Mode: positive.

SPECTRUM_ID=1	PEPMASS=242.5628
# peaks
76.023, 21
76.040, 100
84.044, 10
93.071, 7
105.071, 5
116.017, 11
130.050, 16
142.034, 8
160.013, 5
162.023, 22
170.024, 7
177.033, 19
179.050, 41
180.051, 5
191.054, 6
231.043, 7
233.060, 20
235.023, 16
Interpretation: Unassigned. RT = 218 s

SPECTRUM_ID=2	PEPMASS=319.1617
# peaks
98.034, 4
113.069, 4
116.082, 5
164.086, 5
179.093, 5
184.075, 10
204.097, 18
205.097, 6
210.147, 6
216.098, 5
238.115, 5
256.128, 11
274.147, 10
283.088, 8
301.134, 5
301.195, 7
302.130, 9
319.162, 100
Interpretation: Mass differences fit C8H13NO5 to 116.082. By mass alone: 116.082 C4H10N3O+. RT = 218 s

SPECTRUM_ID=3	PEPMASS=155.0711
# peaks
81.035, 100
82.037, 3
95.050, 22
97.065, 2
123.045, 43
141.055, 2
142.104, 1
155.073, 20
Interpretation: Mass differences fit CH4O to 123.045, C2H4O2 to 95.050. By mass alone: 123.045 C7H7O2+, 95.050 C6H7O+, 81.035 C5H5O+. RT = 215 s

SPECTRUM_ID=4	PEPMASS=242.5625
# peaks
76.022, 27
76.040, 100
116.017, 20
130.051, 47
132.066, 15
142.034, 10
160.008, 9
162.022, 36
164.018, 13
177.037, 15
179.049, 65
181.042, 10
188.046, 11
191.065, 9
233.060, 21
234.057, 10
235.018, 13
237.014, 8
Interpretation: Unassigned. RT = 217 s

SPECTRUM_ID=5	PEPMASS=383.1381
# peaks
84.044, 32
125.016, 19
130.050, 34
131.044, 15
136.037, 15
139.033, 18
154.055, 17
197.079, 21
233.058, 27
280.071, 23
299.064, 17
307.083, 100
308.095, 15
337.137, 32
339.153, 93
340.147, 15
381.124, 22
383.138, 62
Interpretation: Tentatively nadifloxacin, CC1CCc2c(N3CCC(O)CC3)c(F)cc3c(=O)c(C(=O)O)cn1c23 (C19H21FN2O4, [M+Na]+). RT = 210 s.
Peaks:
- 84.044 C4H6NO+
- 125.016 C5H2FN2O+
- 130.050 C5H8NO3+
- 131.044 C2H8N2NaO3+
- 136.037 C5H7NNaO2+
- 154.055 C7H7FN2O+•
- 197.079 C8H14NaO4+
- 280.071 C15H13NaO4+•
- 307.083 C16H14NNaO4+•
- 308.095 C16H14FN2NaO2+•
- 383.138 precursor
Chance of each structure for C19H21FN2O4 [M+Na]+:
- nadifloxacin, CC1CCc2c(N3CCC(O)CC3)c(F)cc3c(=O)c(C(=O)O)cn1c23: 56%
- not listed: 44%

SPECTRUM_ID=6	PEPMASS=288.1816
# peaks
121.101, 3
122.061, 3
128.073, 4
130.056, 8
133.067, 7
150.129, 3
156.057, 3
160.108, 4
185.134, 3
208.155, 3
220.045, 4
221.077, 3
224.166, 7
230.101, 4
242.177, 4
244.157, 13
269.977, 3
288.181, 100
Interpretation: Mass differences fit CH2O2 to 242.177, CH2O2 + H2O to 224.166. By mass alone: 150.129 C10H16N+. RT = 210 s

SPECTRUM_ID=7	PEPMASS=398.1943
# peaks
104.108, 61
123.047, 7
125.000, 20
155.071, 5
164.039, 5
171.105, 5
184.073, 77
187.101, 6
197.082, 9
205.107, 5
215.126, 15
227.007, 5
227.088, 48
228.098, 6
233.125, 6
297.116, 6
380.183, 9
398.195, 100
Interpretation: Best ion formula, uncertain: C16H33NO8P+. Likely class: Glycerophospholipids. RT = 214 s.
Peaks:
- 104.108 C5H14NO+
- 125.000 C2H6O4P+
- 155.071 C8H11O3+
- 184.073 C9H12O4+•
- 197.082 C10H13O4+
- 205.107 C9H17O5+
- 398.195 precursor
Chance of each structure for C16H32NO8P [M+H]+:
- CCCC(=O)OCC(COP(=O)([O-])OCC[N+](C)(C)C)OC(=O)CCC: 30%
- CCCCCC(=O)OC(COC(C)=O)COP(=O)([O-])OCC[N+](C)(C)C: 4%
- CCCCCC(=O)OCC(COP(=O)([O-])OCC[N+](C)(C)C)OC(C)=O: 3%
- not listed: 63%

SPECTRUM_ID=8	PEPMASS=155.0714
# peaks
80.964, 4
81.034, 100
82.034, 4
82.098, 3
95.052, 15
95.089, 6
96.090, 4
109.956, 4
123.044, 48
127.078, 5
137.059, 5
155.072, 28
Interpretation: Mass differences fit C2H4O2 to 95.052. By mass alone: 81.034 C5H5O+. RT = 217 s

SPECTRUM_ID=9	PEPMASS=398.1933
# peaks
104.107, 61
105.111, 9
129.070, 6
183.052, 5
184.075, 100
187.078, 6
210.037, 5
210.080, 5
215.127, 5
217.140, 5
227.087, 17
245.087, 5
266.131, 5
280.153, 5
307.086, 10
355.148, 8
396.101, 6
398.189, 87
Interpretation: By mass alone: 129.070 C10H9+, 104.107 C5H14NO+. Possible markers: 104.107 (choline). RT = 217 s

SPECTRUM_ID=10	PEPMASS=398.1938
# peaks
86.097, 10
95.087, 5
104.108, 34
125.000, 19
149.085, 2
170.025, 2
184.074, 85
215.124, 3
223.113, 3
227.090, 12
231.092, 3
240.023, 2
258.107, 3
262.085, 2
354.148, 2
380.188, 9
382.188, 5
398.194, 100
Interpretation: By mass alone: 104.108 C5H14NO+, 86.097 C5H12N+. Possible markers: 104.108 (choline). RT = 216 s

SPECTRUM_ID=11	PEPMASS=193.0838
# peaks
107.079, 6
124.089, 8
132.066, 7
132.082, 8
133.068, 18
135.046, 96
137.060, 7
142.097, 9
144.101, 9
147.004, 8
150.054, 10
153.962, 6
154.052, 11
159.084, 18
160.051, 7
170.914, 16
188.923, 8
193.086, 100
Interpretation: Best ion formula, uncertain: C9H14NaO3+. This ion alone may not settle the call. Some main peaks are unassigned, so the spectrum may be mixed. RT = 218 s

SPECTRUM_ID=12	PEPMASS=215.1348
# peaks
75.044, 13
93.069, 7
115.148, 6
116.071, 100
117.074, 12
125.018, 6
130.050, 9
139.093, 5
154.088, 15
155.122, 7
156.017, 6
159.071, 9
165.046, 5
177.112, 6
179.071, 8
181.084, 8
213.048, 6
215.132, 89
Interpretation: By mass alone: 75.044 C3H7O2+. RT = 219 s

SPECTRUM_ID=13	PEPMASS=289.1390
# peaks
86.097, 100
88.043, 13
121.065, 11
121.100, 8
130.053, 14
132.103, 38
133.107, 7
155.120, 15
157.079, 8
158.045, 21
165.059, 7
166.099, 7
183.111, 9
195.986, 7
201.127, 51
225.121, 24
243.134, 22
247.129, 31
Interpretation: Best ion formula, uncertain: C12H21N2O6+. RT = 216 s.
Peaks:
- 86.097 C5H12N+
- 121.065 C8H9O+
- 130.053 C8H6N2+•
- 132.103 C6H14NO2+
- 155.120 C8H15N2O+
- 158.045 C6H8NO4+
- 243.134 C11H19N2O4+
- 247.129 C10H19N2O5+

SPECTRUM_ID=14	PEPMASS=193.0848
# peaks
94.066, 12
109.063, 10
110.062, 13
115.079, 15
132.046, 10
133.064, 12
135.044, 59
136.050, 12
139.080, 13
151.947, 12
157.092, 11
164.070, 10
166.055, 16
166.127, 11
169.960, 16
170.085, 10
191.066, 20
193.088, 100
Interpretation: Best ion formula, uncertain: C11H13O3+. A better scan would help confirm this. RT = 219 s

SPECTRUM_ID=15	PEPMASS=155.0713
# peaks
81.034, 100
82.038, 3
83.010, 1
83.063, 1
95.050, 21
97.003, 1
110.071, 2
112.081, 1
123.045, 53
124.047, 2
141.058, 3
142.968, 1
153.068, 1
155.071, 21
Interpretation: Mass differences fit C2H4O2 to 95.050. By mass alone: 95.050 C6H7O+, 81.034 C5H5O+. RT = 213 s

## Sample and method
Sample origin: Mus musculus
Acquired on: maXis 4G
Preparation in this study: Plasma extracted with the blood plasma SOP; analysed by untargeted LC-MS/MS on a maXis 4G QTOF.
Sample metadata: group: germ-free mouse
Data set: Nobel twin study blood plasma
